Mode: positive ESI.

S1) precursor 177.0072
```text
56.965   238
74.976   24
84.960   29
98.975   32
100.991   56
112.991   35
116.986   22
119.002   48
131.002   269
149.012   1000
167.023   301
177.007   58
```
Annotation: Probably not a sample metabolite as such: calcium adduct ion, CaC4H9O5+. Estimated probability 0.97. RT 0.3 min.

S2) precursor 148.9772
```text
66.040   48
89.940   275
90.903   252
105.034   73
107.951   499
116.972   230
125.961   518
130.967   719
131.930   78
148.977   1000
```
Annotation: Likely inorganic or metal-containing ion. Estimated probability 0.80. RT 0.1 min.

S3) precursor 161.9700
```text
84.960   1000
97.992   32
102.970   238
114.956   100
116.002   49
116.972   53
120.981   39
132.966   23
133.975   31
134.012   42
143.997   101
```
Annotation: Likely inorganic or metal-containing ion. Estimated probability 0.80. RT 0.2 min.

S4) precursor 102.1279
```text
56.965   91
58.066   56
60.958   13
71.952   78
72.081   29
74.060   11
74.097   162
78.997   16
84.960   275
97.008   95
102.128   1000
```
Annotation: Ion formula C6H16N+; adduct and structure open. RT 0.3 min.

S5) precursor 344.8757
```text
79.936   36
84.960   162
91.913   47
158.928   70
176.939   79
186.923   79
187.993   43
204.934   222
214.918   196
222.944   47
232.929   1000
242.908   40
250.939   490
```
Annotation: Likely inorganic or metal-containing ion. Estimated probability 0.80. RT 0.2 min.

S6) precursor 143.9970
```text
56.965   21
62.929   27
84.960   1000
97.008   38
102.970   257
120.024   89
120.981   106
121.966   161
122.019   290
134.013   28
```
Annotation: Likely inorganic or metal-containing ion. This scan alone may not settle the call. Estimated probability 0.78. RT 0.1 min.

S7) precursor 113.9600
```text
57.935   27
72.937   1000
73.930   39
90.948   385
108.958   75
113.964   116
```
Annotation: Likely inorganic or metal-containing ion. Estimated probability 0.80. RT 0.2 min.

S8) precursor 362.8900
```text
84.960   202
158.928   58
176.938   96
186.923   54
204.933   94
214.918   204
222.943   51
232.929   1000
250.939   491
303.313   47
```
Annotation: Likely inorganic or metal-containing ion. Estimated probability 0.80. RT 0.2 min.

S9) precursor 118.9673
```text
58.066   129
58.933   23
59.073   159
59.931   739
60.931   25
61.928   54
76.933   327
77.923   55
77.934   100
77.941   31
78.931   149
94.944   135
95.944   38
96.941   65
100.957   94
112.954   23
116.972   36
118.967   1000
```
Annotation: Likely inorganic or metal-containing ion. Estimated probability 0.80. RT 0.2 min.

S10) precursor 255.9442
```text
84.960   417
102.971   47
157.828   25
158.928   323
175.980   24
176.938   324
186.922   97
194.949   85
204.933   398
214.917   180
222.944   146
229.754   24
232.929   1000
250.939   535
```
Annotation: Likely inorganic or metal-containing ion. Estimated probability 0.80. RT 0.2 min.

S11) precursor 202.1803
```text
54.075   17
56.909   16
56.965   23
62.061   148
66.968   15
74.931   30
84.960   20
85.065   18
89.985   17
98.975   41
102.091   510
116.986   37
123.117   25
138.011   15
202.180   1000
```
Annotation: [M+H]+ of C11H23NO2, probably 4-Hydroxy-1-(2-hydroxyethyl)-2,2,6,6-tetramethylpiperidine, CC1(C)CC(O)CC(C)(C)N1CCO. This scan alone may not settle the call. Estimated probability 0.76. RT 0.3 min.
Assigned peaks: 202.180 = C11H24NO2+ (precursor); 123.117 = C9H15+; 102.091 = C5H12NO+; 62.061 = C2H8NO+
Structure candidates for C11H23NO2 [M+H]+, most likely first: 4-Hydroxy-1-(2-hydroxyethyl)-2,2,6,6-tetramethylpiperidine, CC1(C)CC(O)CC(C)(C)N1CCO (76%); something else (24%)

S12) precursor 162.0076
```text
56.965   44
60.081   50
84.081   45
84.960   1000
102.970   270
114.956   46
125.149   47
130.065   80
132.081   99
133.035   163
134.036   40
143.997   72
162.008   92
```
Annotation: Probably not a sample metabolite as such: calcium adduct ion, CaC3H8NO4+. Estimated probability 0.63. RT 0.3 min.

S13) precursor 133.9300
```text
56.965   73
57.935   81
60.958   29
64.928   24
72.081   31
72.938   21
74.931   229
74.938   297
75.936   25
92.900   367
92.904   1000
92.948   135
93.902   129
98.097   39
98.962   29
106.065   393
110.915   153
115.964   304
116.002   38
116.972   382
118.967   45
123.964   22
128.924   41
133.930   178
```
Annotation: Likely inorganic or metal-containing ion. Estimated probability 0.80. RT 0.3 min.

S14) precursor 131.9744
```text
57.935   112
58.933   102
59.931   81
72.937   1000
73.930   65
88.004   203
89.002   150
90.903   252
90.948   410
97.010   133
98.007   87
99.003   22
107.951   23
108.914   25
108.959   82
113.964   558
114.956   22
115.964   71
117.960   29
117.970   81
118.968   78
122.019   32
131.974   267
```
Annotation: Probably not a sample metabolite as such: iron adduct ion, FeC2H6NO2+. Estimated probability 0.97. RT 0.2 min.

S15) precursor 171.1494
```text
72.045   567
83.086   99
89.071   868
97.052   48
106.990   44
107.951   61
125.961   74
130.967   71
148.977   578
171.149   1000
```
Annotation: [M+H]+ of C9H18N2O; best candidate, uncertain: 3-Cyclohexyl-1,1-dimethylurea, CN(C)C(=O)NC1CCCCC1. Estimated probability 0.58. RT 0.1 min.
Assigned peaks: 171.149 = C9H19N2O+ (precursor); 89.071 = C3H9N2O+; 83.086 = C6H11+; 72.045 = C3H6NO+
Structure candidates for C9H18N2O [M+H]+, most likely first: 3-Cyclohexyl-1,1-dimethylurea, CN(C)C(=O)NC1CCCCC1 (58%); something else (42%)

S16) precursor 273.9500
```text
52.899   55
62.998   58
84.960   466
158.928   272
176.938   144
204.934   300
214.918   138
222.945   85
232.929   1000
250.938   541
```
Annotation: Likely inorganic or metal-containing ion. Estimated probability 0.80. RT 0.2 min.

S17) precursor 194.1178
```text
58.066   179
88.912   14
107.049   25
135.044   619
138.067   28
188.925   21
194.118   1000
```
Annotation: [M]+ of C11H16NO2; best candidate, uncertain: (4-carboxyphenyl)methyl-trimethylazanium, C[N+](C)(C)Cc1ccc(C(=O)O)cc1. Estimated probability 0.58. RT 0.0 min.
Assigned peaks: 194.118 = C11H16NO2+ (precursor); 135.044 = C8H7O2+; 107.049 = C7H7O+; 58.066 = C3H8N+
Structure candidates for C11H16NO2 [M]+, most likely first: (4-carboxyphenyl)methyl-trimethylazanium, C[N+](C)(C)Cc1ccc(C(=O)O)cc1 (58%); (3-carboxyphenyl)methyl-trimethylazanium, C[N+](C)(C)Cc1cccc(C(=O)O)c1 (6%); something else (36%)

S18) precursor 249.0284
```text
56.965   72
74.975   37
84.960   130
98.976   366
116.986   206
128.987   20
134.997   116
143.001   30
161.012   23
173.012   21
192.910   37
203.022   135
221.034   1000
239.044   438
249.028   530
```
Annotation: Probably not a sample metabolite as such: calcium adduct ion, CaC7H13O7+. Estimated probability 0.95. RT 0.3 min.

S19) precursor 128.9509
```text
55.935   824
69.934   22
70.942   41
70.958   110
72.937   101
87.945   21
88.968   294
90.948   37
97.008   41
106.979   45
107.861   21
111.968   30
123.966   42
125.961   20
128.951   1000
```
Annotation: Likely inorganic or metal-containing ion. Estimated probability 0.80. RT 0.0 min.

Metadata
Instrument: Q Exactive
Study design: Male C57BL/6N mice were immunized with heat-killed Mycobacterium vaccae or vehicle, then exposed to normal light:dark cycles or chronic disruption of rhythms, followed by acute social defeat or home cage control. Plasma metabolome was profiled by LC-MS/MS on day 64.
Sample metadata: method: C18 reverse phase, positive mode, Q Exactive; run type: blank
Dataset: ONR Primary - plasma
